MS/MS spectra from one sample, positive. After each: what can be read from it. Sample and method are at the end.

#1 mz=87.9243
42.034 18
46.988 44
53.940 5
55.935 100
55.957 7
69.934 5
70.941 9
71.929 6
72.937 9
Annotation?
Likely inorganic or metal-containing ion.

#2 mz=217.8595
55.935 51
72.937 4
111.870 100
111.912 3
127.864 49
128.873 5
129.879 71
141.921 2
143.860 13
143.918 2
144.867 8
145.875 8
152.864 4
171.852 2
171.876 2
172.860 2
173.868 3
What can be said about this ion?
Likely inorganic or metal-containing ion.

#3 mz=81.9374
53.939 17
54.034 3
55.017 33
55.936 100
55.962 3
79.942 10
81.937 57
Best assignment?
Likely inorganic or metal-containing ion.

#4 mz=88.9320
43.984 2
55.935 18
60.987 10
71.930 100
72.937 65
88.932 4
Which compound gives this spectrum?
Likely inorganic or metal-containing ion.

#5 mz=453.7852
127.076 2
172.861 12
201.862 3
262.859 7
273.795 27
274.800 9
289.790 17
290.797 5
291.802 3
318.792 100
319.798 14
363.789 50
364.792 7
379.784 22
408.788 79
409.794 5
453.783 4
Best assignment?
Likely inorganic or metal-containing ion.

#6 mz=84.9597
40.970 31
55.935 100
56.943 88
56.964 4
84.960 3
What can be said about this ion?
Likely inorganic or metal-containing ion.

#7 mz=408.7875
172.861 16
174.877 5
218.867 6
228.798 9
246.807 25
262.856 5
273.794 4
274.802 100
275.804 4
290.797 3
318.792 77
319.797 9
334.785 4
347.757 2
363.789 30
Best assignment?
Likely inorganic or metal-containing ion.

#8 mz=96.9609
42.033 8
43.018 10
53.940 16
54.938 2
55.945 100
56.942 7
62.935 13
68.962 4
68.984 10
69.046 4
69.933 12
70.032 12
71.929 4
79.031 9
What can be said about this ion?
Likely inorganic or metal-containing ion.

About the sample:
Organism or sample type: Homo sapiens
MS platform: 6545 Q-TOF LC/MS
This injection: dose: 05 uL injection
Project: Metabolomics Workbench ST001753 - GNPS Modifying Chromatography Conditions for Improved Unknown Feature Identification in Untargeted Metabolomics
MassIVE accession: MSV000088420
